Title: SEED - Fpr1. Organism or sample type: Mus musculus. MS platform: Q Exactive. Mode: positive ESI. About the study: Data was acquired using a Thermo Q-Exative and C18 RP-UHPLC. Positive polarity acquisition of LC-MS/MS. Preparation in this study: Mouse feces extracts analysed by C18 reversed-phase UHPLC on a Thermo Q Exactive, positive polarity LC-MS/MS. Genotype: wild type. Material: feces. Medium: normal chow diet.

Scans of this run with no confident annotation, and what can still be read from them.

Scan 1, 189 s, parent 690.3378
Low (<10%): 86.096 / 212.074 [C10H14NO2S+] / 214.127 / 230.084 / 248.095 / 281.094 / 283.111 / 301.121 / 311.105 / 326.206 / 329.116 / 347.128 / 424.190
Mid (10-30%): 70.065 [C4H8N+] / 116.071 [C5H10NO2+]
Top (>70%): 213.123 [C10H17N2O3+]
Call: Ion C30H52N5O11S+, likely [M+H]+ of C30H51N5O11S; structure open.
Ranked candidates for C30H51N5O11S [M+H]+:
- CSCCC(NCC(=O)C(O)C(O)C(O)CO)C(=O)NC(C)C(=O)NC(CC(C)C)C(=O)N1CCCC1C(=O)N1CCCC1C(=O)O (in silico) (20%)
- something else (80%)

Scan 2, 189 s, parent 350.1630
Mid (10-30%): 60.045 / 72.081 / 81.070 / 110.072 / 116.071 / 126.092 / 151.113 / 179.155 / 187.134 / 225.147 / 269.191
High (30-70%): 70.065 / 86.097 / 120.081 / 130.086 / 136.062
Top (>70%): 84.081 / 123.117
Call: By mass alone: 130.086 C6H12NO2+, 126.092 C7H12NO+, 123.117 C9H15+, 120.081 C8H10N+, 116.071 C5H10NO2+, 86.097 C5H12N+, 84.081 C5H10N+, 81.070 C6H9+, 72.081 C4H10N+, 70.065 C4H8N+, 60.045 C2H6NO+. Possible markers: 120.081 (phenylalanine immonium), 86.097 (leucine or isoleucine immonium), 84.081 (lysine or pipecolate immonium).

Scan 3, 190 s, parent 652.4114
Low (<10%): 74.060 / 84.045 / 87.055 / 110.071 / 116.071 / 131.071 / 136.076 / 140.070 / 215.139
Mid (10-30%): 70.065 / 72.081 / 84.081 / 87.044 [C4H7O2+] / 120.081 / 177.112 [C8H17O4+]
High (30-70%): 86.097 / 133.086 [C6H13O3+]
Top (>70%): 89.060 [C4H9O2+]
Call: Best ion formula, uncertain: C28H62NO15+. Class: Organooxygen compounds.

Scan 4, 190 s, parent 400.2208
Low (<10%): 116.070 [C5H10NO2+] / 130.086 [C6H12NO2+] / 143.118 [C7H15N2O+] / 162.092 [C10H12NO+] / 164.068 [C7H11NNaO2+] / 171.113 [C8H15N2O2+]
Mid (10-30%): 70.065 [C4H8N+] / 84.081 [C5H10N+] / 86.096 [C5H12N+] / 87.055 [C3H7N2O+] / 166.086 [C9H12NO2+] / 235.108 [C12H15N2O3+]
High (30-70%): 72.081 [C4H10N+] / 120.081 [C8H10N+] / 188.068 [C9H11NNaO2+] / 253.153 [C11H22N2NaO3+]
Top (>70%): 207.113 [C11H15N2O2+] / 400.221 [C20H31N3NaO4+ (precursor)]
Call: Tentatively Ile-Val-Phe, CCC(C)C(N)C(=O)NC(C(=O)NC(Cc1ccccc1)C(=O)O)C(C)C or a related isomer (C20H31N3O4, [M+Na]+). Class: Polypeptides.

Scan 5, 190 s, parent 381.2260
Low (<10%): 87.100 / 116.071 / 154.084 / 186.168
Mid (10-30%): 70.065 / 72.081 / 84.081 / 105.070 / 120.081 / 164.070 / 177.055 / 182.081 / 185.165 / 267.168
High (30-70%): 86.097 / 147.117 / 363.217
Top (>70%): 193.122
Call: By mass alone: 147.117 C11H15+, 120.081 C8H10N+, 116.071 C5H10NO2+, 105.070 C8H9+, 86.097 C5H12N+, 84.081 C5H10N+, 72.081 C4H10N+, 70.065 C4H8N+. Possible markers: 120.081 (phenylalanine immonium), 86.097 (leucine or isoleucine immonium), 70.065 (proline immonium).

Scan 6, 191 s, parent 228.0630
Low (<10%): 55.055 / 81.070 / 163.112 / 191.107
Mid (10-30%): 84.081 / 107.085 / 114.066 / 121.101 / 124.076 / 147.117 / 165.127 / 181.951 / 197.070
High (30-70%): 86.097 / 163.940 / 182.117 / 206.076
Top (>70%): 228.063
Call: Reads as inorganic or metal-containing ion. A better scan would help confirm this.

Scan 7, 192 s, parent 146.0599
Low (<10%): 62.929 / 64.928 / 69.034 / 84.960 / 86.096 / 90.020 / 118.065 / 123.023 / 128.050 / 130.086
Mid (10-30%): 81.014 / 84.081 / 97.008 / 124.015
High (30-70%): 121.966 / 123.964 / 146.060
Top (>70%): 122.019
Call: Best ion formula, uncertain: C9H8NO+. Some main peaks are unassigned, so the spectrum may be mixed.

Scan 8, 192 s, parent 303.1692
Low (<10%): 70.065 [C4H8N+] / 86.097 / 95.085 [C7H11+] / 107.049 / 120.081 / 121.101 / 130.065 [C9H8N+] / 136.076 [C8H10NO+] / 137.059 / 138.092 / 174.091 [C11H12NO+] / 181.105
Mid (10-30%): 124.076 [C7H10NO+] / 257.165 [C16H21N2O+ loss of CH2O2] / 303.170 [C17H23N2O3+ (precursor)]
Top (>70%): 84.081 [C5H10N+] / 180.102 [C10H14NO2+]
Call: Composition C17H23N2O3+; not identified further. A better scan would help confirm this.

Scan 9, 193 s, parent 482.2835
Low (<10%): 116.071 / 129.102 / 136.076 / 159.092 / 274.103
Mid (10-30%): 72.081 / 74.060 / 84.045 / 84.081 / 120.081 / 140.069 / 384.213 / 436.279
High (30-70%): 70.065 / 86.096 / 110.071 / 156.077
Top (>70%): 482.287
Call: Neutral losses: CH2O2 to 436.279. By mass alone: 159.092 C10H11N2+, 136.076 C8H10NO+, 120.081 C8H10N+, 116.071 C5H10NO2+, 110.071 C5H8N3+, 86.096 C5H12N+, 84.081 C5H10N+, 84.045 C4H6NO+, 74.060 C3H8NO+, 72.081 C4H10N+, 70.065 C4H8N+. Possible markers: 120.081 (phenylalanine immonium), 110.071 (histidine immonium), 86.096 (leucine or isoleucine immonium). Formula candidates: C24H40N3O7+ (96% of fragment height).

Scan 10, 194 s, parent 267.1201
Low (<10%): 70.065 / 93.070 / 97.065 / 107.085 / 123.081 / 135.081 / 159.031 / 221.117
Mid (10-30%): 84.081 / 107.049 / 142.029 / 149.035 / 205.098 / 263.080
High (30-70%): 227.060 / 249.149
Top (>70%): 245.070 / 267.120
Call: By mass alone: 123.081 C8H11O+, 107.085 C8H11+, 93.070 C7H9+, 84.081 C5H10N+, 70.065 C4H8N+. Possible markers: 84.081 (lysine or pipecolate immonium).

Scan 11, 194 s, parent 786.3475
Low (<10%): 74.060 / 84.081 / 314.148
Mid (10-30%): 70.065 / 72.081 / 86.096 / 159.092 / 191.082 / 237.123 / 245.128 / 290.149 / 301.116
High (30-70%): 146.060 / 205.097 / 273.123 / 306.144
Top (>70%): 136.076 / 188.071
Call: By mass alone: 159.092 C10H11N2+, 136.076 C8H10NO+, 86.096 C5H12N+, 84.081 C5H10N+, 74.060 C3H8NO+, 72.081 C4H10N+, 70.065 C4H8N+. Possible markers: 159.092 (tryptophan immonium), 136.076 (tyrosine immonium), 70.065 (proline immonium).

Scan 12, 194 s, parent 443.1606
Low (<10%): 85.065 [C5H9O+] / 142.086 [C7H12NO2+] / 185.165 [C10H21N2O+] / 359.104 [C11H24N2O7PS+ loss of C5H8O]
Mid (10-30%): 57.070 [C4H9+] / 70.065 [C4H8N+] / 72.081 [C4H10N+] / 84.081 [C5H10N+] / 95.049 [C6H7O+] / 120.081 [C8H10N+] / 136.076 [C8H10NO+] / 159.059 [C6H11N2OS+] / 184.097 [C9H14NO3+] / 243.117 / 249.160 [C14H21N2O2+]
High (30-70%): 86.097 [C5H12N+] / 261.127 [C11H21N2O3S+]
Top (>70%): 345.184 [C16H29N2O4S+ loss of H3PO4]
Call: Ion C16H32N2O8PS+, likely [M+H]+ of C16H31N2O8PS; structure open. Class: Carboxylic acids and derivatives.

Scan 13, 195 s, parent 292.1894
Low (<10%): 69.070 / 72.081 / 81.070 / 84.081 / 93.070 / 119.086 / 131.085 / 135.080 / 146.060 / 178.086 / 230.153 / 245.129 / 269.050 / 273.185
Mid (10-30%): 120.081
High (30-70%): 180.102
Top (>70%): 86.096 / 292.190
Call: By mass alone: 120.081 C8H10N+, 119.086 C9H11+, 93.070 C7H9+, 86.096 C5H12N+, 84.081 C5H10N+, 81.070 C6H9+, 72.081 C4H10N+, 69.070 C5H9+. Possible markers: 120.081 (phenylalanine immonium), 86.096 (leucine or isoleucine immonium). Formula candidates: C17H26NO3+ (87% of fragment height).

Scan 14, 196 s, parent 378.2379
Low (<10%): 86.096 [C5H12N+] / 89.060 / 121.084 / 132.102 / 133.086 / 220.153 / 231.170 [C11H23N2O3+] / 378.234
Mid (10-30%): 247.144 [C14H19N2O2+]
High (30-70%): 72.081 [C4H10N+] / 219.149 [C13H19N2O+]
Top (>70%): 120.081 [C8H10N+]
Call: Tentatively Phe-Leu-Val, CC(C)CC(NC(=O)C(N)Cc1ccccc1)C(=O)NC(C(=O)O)C(C)C or a related isomer (C20H31N3O4, [M+H]+). Class: Polypeptides.

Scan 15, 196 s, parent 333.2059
Low (<10%): 84.081 / 86.097 / 149.060 / 159.080 / 161.060 [C10H9O2+] / 179.070 [C10H11O3+] / 239.107 / 269.189 / 299.128 / 315.197
Mid (10-30%): 107.049 [C7H7O+] / 145.065 [C10H9O+] / 187.075 [C12H11O2+] / 205.086 [C12H13O3+] / 263.106
High (30-70%): 133.065 [C9H9O+]
Top (>70%): 281.117
Call: Composition C20H29O4+; not identified further.
